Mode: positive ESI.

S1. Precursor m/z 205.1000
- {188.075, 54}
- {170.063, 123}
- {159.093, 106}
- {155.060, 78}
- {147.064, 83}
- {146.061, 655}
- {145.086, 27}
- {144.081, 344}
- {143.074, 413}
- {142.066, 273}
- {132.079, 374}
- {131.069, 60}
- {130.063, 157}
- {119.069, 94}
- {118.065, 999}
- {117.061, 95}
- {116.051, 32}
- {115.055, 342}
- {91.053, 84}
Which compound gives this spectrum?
[M+H]+ of C11H12N2O2, probably Tryptophan, NC(Cc1c[nH]c2ccccc12)C(=O)O. Likely class: Indoles and derivatives. Estimated probability 0.72. Observed at 0.6 min.
Ranked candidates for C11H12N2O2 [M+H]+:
Tryptophan, NC(Cc1c[nH]c2ccccc12)C(=O)O, p=0.72
none of these, p=0.28
Annotated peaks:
91.053: C7H7+
115.055: C9H7+ (C2H6N2O2 lost)
118.065: C8H8N+ (C3H5NO2 lost)
130.063: C9H8N+ indolylmethyl (quinolinium)
132.079: C9H10N+ (C2H3NO2 lost)
142.066: C10H8N+ (CH5NO2 lost)
144.081: C10H10N+ (CH3NO2 lost)
146.061: C9H8NO+ (C2H5NO lost)
155.060: C10H7N2+ (CH6O2 lost)
159.093: C10H11N2+ tryptophan immonium

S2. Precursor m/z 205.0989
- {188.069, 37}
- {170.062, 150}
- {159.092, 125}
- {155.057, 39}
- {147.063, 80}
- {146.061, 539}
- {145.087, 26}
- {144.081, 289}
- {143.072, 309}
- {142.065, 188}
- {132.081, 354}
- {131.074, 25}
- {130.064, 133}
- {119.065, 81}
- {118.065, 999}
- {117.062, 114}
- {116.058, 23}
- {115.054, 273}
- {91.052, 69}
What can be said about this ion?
[M+H]+ of C11H12N2O2, probably Tryptophan, NC(Cc1c[nH]c2ccccc12)C(=O)O. Estimated probability 0.72. Observed at 0.6 min.
Ranked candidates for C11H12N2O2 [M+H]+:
Tryptophan, NC(Cc1c[nH]c2ccccc12)C(=O)O, p=0.72
none of these, p=0.28
Annotated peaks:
91.052: C7H7+
115.054: C9H7+ (C2H6N2O2 lost)
118.065: C8H8N+ (C3H5NO2 lost)
130.064: C9H8N+ indolylmethyl (quinolinium)
132.081: C9H10N+ (C2H3NO2 lost)
142.065: C10H8N+ (CH5NO2 lost)
144.081: C10H10N+ (CH3NO2 lost)
146.061: C9H8NO+ (C2H5NO lost)
159.092: C10H11N2+ tryptophan immonium
170.062: C11H8NO+ (H2O + NH3 lost)

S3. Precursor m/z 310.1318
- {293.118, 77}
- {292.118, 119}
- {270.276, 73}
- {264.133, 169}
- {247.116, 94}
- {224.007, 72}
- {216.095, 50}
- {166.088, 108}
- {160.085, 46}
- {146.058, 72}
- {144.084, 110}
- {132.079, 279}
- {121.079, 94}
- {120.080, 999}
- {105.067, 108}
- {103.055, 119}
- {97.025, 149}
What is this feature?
Ion C15H20NO6+, likely [M+H]+ of C15H19NO6; structure open. A better scan would help confirm this. Estimated probability 0.73. Observed at 0.7 min.
Annotated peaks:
103.055: C8H7+
120.080: C8H10N+
146.058: C9H8NO+
166.088: C9H12NO2+
292.118: C15H18NO5+ (H2O lost)

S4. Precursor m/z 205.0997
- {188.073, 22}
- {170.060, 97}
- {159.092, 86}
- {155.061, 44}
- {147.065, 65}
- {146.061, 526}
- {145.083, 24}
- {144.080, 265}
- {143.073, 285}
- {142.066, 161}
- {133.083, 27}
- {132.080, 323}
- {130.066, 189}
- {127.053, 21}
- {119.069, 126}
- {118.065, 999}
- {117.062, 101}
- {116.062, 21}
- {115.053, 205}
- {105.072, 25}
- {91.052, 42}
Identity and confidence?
[M+H]+ of C11H12N2O2, probably Tryptophan, NC(Cc1c[nH]c2ccccc12)C(=O)O. Estimated probability 0.72. Observed at 0.7 min.
Ranked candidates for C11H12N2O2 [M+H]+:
Tryptophan, NC(Cc1c[nH]c2ccccc12)C(=O)O, p=0.72
none of these, p=0.28
Annotated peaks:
115.053: C9H7+ (C2H6N2O2 lost)
118.065: C8H8N+ (C3H5NO2 lost)
130.066: C9H8N+ indolylmethyl (quinolinium)
132.080: C9H10N+ (C2H3NO2 lost)
142.066: C10H8N+ (CH5NO2 lost)
144.080: C10H10N+ (CH3NO2 lost)
146.061: C9H8NO+ (C2H5NO lost)
155.061: C10H7N2+ (CH6O2 lost)
159.092: C10H11N2+ tryptophan immonium
170.060: C11H8NO+ (H2O + NH3 lost)

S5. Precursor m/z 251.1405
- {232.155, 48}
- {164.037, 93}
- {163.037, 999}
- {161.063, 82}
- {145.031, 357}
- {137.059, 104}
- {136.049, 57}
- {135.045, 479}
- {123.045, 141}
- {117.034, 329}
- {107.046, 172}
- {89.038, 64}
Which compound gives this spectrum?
[M+H]+ of C13H18N2O3, probably Caffeoyl putrescin, NCCCCNC(=O)C=Cc1ccc(O)c(O)c1. Estimated probability 0.87. Observed at 0.7 min.
Ranked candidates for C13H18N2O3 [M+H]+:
Caffeoyl putrescin, NCCCCNC(=O)C=Cc1ccc(O)c(O)c1, p=0.87
none of these, p=0.13
Annotated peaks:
89.038: C7H5+
107.046: C2H7N2O3+
117.034: C8H5O+
123.045: C7H7O2+
135.045: C8H7O2+
137.059: C8H9O2+
163.037: C9H7O3+ caffeoyl acylium

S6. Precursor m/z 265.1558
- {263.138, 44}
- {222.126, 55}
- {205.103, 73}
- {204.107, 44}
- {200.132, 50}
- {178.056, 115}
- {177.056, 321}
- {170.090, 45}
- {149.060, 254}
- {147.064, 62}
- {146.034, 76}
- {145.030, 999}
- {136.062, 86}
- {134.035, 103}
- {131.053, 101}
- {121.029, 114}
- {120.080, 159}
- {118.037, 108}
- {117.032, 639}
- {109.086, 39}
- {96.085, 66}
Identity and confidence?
Feruloylputrescine, COc1cc(C=CC(=O)NCCCCN)ccc1O; C14H20N2O3, [M+H]+. No standard was run. Estimated probability 0.92. Observed at 0.7 min.
Ranked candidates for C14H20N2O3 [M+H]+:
Feruloylputrescine, COc1cc(C=CC(=O)NCCCCN)ccc1O, p=0.92
none of these, p=0.08
Annotated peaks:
117.032: C8H5O+
120.080: C8H10N+
121.029: C7H5O2+
149.060: C9H9O2+
177.056: C10H9O3+ feruloyl acylium

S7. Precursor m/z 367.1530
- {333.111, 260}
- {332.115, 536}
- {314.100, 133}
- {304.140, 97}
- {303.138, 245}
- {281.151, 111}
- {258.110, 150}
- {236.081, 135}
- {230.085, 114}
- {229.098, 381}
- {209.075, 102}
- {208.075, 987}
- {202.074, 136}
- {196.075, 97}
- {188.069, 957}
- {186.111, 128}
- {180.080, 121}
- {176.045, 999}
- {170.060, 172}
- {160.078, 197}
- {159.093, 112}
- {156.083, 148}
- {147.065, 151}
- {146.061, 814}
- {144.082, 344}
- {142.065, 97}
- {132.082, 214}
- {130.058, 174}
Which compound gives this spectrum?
Tentatively 1-beta-D-Glucopyranosyl-L-tryptophan, NC(Cc1cn(C2OC(CO)C(O)C(O)C2O)c2ccccc12)C(=O)O or a related isomer (C17H22N2O7, [M+H]+). Estimated probability 0.61. Observed at 0.8 min.
Ranked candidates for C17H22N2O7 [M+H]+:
1-beta-D-Glucopyranosyl-L-tryptophan, NC(Cc1cn(C2OC(CO)C(O)C(O)C2O)c2ccccc12)C(=O)O, p=0.47
none of these, p=0.53
Annotated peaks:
132.082: C9H10N+
142.065: C10H8N+
144.082: C10H10N+
146.061: C9H8NO+
159.093: C10H11N2+
170.060: C11H8NO+
180.080: C13H10N+
186.111: C9H16NO3+
188.069: C11H10NO2+
196.075: C13H10NO+
208.075: C14H10NO+
229.098: C13H13N2O2+
258.110: C15H16NO3+
281.151: C14H21N2O4+ (C3H2O3 lost)
314.100: C17H16NO5+ (2 H2O + NH3 lost)
332.115: C17H18NO6+ (H2O + NH3 lost)
333.111: C16H17N2O6+ (CH6O lost)

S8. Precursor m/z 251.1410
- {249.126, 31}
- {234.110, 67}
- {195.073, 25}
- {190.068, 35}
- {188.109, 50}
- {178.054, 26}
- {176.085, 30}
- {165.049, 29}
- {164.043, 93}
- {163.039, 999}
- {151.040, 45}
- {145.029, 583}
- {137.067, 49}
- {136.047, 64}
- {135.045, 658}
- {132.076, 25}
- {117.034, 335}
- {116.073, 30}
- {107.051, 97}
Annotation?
[M+H]+ of C13H18N2O3, probably Caffeoyl putrescin, NCCCCNC(=O)C=Cc1ccc(O)c(O)c1. Estimated probability 0.87. Observed at 0.8 min.
Ranked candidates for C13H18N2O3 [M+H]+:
Caffeoyl putrescin, NCCCCNC(=O)C=Cc1ccc(O)c(O)c1, p=0.87
none of these, p=0.13
Annotated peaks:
117.034: C8H5O+
135.045: C8H7O2+
151.040: C8H7O3+
163.039: C9H7O3+ caffeoyl acylium
188.109: C12H14NO+ (CH5NO2 lost)
234.110: C13H16NO3+ (NH3 lost)

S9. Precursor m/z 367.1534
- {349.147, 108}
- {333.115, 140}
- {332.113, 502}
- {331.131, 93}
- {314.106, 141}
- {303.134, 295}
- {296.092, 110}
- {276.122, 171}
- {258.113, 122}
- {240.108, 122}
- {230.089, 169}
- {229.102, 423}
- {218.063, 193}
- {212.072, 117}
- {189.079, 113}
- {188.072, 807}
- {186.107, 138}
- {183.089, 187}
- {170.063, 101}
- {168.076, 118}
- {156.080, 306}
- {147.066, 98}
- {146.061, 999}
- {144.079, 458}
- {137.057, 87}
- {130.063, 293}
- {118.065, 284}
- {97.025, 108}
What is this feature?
Tentatively 1-beta-D-Glucopyranosyl-L-tryptophan, NC(Cc1cn(C2OC(CO)C(O)C(O)C2O)c2ccccc12)C(=O)O (C17H22N2O7, [M+H]+). Likely class: Nucleoside and nucleotide analogues. Estimated probability 0.68. Observed at 0.9 min.
Ranked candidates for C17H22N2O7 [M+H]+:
1-beta-D-Glucopyranosyl-L-tryptophan, NC(Cc1cn(C2OC(CO)C(O)C(O)C2O)c2ccccc12)C(=O)O, p=0.68
Tryptophan 2-C-mannoside, NC(Cc1c(C2OC(CO)C(O)C(O)C2O)[nH]c2ccccc12)C(=O)O, p=0.09
none of these, p=0.23
Annotated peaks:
118.065: C8H8N+
130.063: C9H8N+
137.057: C3H9N2O4+
144.079: C10H10N+
146.061: C9H8NO+
156.080: C11H10N+
188.072: C11H10NO2+
218.063: C8H12NO6+
229.102: C6H17N2O7+
240.108: C8H18NO7+
258.113: C15H16NO3+
276.122: C15H18NO4+ (C2H5NO3 lost)
296.092: C17H14NO4+ (H9NO3 lost)
303.134: C16H19N2O4+ (CH2O2 + H2O lost)
331.131: C17H19N2O5+ (2 H2O lost)
332.113: C17H18NO6+ (H2O + NH3 lost)

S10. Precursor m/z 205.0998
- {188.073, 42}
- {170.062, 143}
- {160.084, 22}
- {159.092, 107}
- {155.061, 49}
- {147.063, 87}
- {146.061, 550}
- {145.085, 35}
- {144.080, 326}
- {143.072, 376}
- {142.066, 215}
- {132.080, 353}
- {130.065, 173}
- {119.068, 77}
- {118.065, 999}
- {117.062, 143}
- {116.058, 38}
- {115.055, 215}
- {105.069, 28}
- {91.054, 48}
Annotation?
[M+H]+ of C11H12N2O2, probably Tryptophan, NC(Cc1c[nH]c2ccccc12)C(=O)O. Estimated probability 0.72. Observed at 0.9 min.
Ranked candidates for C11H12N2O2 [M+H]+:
Tryptophan, NC(Cc1c[nH]c2ccccc12)C(=O)O, p=0.72
none of these, p=0.28
Annotated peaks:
91.054: C7H7+
115.055: C9H7+ (C2H6N2O2 lost)
118.065: C8H8N+ (C3H5NO2 lost)
130.065: C9H8N+ indolylmethyl (quinolinium)
132.080: C9H10N+ (C2H3NO2 lost)
142.066: C10H8N+ (CH5NO2 lost)
144.080: C10H10N+ (CH3NO2 lost)
146.061: C9H8NO+ (C2H5NO lost)
155.061: C10H7N2+ (CH6O2 lost)
159.092: C10H11N2+ tryptophan immonium

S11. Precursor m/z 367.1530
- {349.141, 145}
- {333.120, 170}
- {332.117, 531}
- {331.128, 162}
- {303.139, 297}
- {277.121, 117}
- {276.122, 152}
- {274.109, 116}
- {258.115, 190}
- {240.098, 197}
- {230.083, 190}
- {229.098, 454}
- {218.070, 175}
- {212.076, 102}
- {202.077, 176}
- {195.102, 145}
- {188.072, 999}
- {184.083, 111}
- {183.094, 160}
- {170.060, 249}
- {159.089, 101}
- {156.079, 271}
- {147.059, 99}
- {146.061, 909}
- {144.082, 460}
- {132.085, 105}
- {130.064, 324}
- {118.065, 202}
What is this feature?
Tentatively 1-beta-D-Glucopyranosyl-L-tryptophan, NC(Cc1cn(C2OC(CO)C(O)C(O)C2O)c2ccccc12)C(=O)O (C17H22N2O7, [M+H]+). Estimated probability 0.68. Observed at 0.9 min.
Ranked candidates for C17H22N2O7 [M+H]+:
1-beta-D-Glucopyranosyl-L-tryptophan, NC(Cc1cn(C2OC(CO)C(O)C(O)C2O)c2ccccc12)C(=O)O, p=0.68
Tryptophan 2-C-mannoside, NC(Cc1c(C2OC(CO)C(O)C(O)C2O)[nH]c2ccccc12)C(=O)O, p=0.09
none of these, p=0.23
Annotated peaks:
118.065: C8H8N+
130.064: C9H8N+
144.082: C10H10N+
146.061: C9H8NO+
156.079: C11H10N+
170.060: C11H8NO+
188.072: C11H10NO2+
195.102: C11H15O3+
212.076: C6H14NO7+
229.098: C13H13N2O2+
230.083: C13H12NO3+
258.115: C15H16NO3+
274.109: C15H16NO4+ (C2H7NO3 lost)
276.122: C15H18NO4+ (C2H5NO3 lost)
331.128: C17H19N2O5+ (2 H2O lost)
349.141: C17H21N2O6+ (H2O lost)

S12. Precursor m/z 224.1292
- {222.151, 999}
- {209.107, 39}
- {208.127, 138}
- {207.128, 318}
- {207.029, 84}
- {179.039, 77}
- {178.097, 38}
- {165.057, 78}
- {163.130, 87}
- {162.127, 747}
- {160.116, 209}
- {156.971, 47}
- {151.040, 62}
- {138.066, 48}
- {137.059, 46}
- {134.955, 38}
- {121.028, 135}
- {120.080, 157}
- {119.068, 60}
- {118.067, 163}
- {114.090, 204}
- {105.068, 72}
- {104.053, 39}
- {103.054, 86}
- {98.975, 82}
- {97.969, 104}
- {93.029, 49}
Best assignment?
Tentative composition C12H18NO3+. A better scan would help confirm this. Much of the strong signal is not assigned to this ion. Observed at 1.0 min.

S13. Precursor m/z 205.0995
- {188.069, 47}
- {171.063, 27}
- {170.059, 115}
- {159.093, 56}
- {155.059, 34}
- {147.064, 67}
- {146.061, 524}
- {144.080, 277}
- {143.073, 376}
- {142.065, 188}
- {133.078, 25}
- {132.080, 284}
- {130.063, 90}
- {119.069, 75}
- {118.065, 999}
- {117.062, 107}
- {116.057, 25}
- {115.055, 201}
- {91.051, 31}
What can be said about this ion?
[M+H]+ of C11H12N2O2, probably Tryptophan, NC(Cc1c[nH]c2ccccc12)C(=O)O. Likely class: Indoles and derivatives. Estimated probability 0.72. Observed at 1.0 min.
Ranked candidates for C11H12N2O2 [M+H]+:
Tryptophan, NC(Cc1c[nH]c2ccccc12)C(=O)O, p=0.72
none of these, p=0.28
Annotated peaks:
115.055: C9H7+ (C2H6N2O2 lost)
118.065: C8H8N+ (C3H5NO2 lost)
130.063: C9H8N+ indolylmethyl (quinolinium)
132.080: C9H10N+ (C2H3NO2 lost)
142.065: C10H8N+ (CH5NO2 lost)
144.080: C10H10N+ (CH3NO2 lost)
146.061: C9H8NO+ (C2H5NO lost)
159.093: C10H11N2+ tryptophan immonium
170.059: C11H8NO+ (H2O + NH3 lost)
188.069: C11H10NO2+ (NH3 lost)

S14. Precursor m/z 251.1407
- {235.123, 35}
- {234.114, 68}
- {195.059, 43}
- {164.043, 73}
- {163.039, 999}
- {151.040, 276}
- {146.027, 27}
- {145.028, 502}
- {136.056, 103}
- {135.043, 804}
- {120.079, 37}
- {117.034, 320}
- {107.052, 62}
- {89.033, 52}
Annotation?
[M+H]+ of C13H18N2O3, probably Caffeoyl putrescin, NCCCCNC(=O)C=Cc1ccc(O)c(O)c1. Likely class: Cinnamic acids and derivatives. Estimated probability 0.86. Observed at 1.1 min.
Ranked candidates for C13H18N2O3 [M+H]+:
Caffeoyl putrescin, NCCCCNC(=O)C=Cc1ccc(O)c(O)c1, p=0.86
none of these, p=0.14
Annotated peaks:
89.033: C2H5N2O2+
117.034: C8H5O+
135.043: C8H7O2+
151.040: C8H7O3+
163.039: C9H7O3+ caffeoyl acylium
234.114: C13H16NO3+ (NH3 lost)

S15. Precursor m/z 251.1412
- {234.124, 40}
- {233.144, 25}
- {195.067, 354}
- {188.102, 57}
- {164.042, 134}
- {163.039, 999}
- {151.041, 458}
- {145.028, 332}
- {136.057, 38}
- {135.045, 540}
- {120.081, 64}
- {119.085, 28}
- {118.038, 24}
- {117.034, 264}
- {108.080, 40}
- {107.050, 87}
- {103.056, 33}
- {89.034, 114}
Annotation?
Tentatively Caffeoyl putrescin, NCCCCNC(=O)C=Cc1ccc(O)c(O)c1 (C13H18N2O3, [M+H]+). Likely class: Cinnamic acids and derivatives. Estimated probability 0.53. Observed at 1.2 min.
Ranked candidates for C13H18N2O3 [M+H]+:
Caffeoyl putrescin, NCCCCNC(=O)C=Cc1ccc(O)c(O)c1, p=0.53
none of these, p=0.47
Annotated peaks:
89.034: C2H5N2O2+
107.050: C7H7O+
117.034: C8H5O+
120.081: C8H10N+
135.045: C8H7O2+
163.039: C9H7O3+ (C4H12N2 lost)

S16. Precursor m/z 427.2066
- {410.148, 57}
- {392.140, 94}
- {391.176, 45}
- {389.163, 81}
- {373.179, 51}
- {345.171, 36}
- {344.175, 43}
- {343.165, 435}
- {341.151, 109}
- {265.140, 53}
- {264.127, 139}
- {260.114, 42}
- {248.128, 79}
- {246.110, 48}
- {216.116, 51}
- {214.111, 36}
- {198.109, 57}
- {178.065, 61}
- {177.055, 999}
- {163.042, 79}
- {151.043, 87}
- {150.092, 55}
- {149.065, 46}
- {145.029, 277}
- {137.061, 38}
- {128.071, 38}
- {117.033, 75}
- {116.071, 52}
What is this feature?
Ion C20H31N2O8+, likely [M+H]+ of C20H30N2O8; structure open. A better scan would help confirm this. Estimated probability 0.80. Observed at 1.6 min.
Ranked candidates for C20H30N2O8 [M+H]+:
COc1cc(C=CC(=O)NCCCCNCC(=O)C(O)C(O)C(O)CO)ccc1O (in silico), p=0.15
none of these, p=0.85
Annotated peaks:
116.071: C5H10NO2+
117.033: C8H5O+
145.029: C9H5O2+
150.092: C9H12NO+
177.055: C10H9O3+
178.065: C13H8N+
248.128: C14H18NO3+
260.114: C11H18NO6+
341.151: C19H21N2O4+ (CH10O4 lost)
343.165: C19H23N2O4+ (CH8O4 lost)
373.179: C20H25N2O5+ (3 H2O lost)

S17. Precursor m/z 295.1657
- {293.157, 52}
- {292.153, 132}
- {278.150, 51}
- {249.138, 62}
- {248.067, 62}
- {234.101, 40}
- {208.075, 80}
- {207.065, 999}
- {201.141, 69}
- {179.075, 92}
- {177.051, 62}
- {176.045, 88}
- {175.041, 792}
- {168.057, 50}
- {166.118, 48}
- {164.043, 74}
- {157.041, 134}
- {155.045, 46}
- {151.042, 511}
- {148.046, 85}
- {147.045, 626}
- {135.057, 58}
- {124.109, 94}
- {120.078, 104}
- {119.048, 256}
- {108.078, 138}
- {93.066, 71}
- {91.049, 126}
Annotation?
[M+H]+ of C15H22N2O4, probably Sinapoylputrescine, COc1cc(C=CC(=O)NCCCCN)cc(OC)c1O. Estimated probability 0.73. Observed at 1.6 min.
Ranked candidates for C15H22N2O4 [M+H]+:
Sinapoylputrescine, COc1cc(C=CC(=O)NCCCCN)cc(OC)c1O, p=0.73
none of these, p=0.27
Annotated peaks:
91.049: C2H7N2O2+
93.066: C2H9N2O2+
119.048: C8H7O+
147.045: C9H7O2+ coumaroyl acylium
155.045: C6H7N2O3+
157.041: C9H5N2O+
201.141: C13H17N2+ (C2H6O4 lost)
207.065: C11H11O4+ (C4H12N2 lost)

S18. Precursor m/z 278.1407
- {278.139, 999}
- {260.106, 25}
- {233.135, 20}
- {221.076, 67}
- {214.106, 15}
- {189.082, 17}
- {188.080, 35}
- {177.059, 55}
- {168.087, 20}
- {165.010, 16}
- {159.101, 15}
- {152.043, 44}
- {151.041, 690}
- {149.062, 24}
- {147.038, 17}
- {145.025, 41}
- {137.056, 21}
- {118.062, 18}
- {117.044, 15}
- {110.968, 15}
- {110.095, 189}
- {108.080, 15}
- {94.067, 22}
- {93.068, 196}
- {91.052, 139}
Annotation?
Tentatively Convolidine, COc1cc(C(=O)OC2CC3CCC(C2)N3)ccc1O (C15H19NO4, [M+H]+). Likely class: Benzene and substituted derivatives. Estimated probability 0.57. Observed at 1.6 min.
Ranked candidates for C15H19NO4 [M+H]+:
Convolidine, COc1cc(C(=O)OC2CC3CCC(C2)N3)ccc1O, p=0.57
none of these, p=0.43
Annotated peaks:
110.095: C7H12N+
278.139: C15H20NO4+ precursor

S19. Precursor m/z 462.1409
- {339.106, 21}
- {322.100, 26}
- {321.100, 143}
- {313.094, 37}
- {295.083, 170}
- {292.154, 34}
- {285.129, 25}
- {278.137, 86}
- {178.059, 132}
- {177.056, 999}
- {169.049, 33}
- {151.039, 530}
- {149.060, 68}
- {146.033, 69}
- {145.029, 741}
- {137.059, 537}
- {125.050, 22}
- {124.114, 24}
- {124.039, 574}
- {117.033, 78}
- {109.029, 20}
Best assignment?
Ion C22H24NO10+, likely [M+H]+ of C22H23NO10; structure open. Likely class: Cinnamic acids and derivatives. A better scan would help confirm this. Estimated probability 0.87. Observed at 1.9 min.
Ranked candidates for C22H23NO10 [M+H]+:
COc1cc(C=CC(=O)OCC2OC(OC(=O)c3cccnc3)C(O)C(O)C2O)ccc1O (in silico), p=0.08
COc1cc(C=CC(=O)OCC2OC([n+]3cccc(C(=O)[O-])c3)C(O)C(O)C2O)ccc1O (in silico), p=0.04
none of these, p=0.88
Annotated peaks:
117.033: C8H5O+
124.039: C6H6NO2+
137.059: C8H9O2+
145.029: C9H5O2+
149.060: C9H9O2+
151.039: C8H7O3+
177.056: C10H9O3+
278.137: C15H20NO4+

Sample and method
Organisms in the study include: Solanum lycopersicum, Capsicum annuum, Solanum umbelliferum
Acquired on: micrOTOF-Q II
Extract: ethyl acetate:methanol:water 2:2:1
Fruit state: dry
Material: fruit
Study: 3D Nightshades MTQ
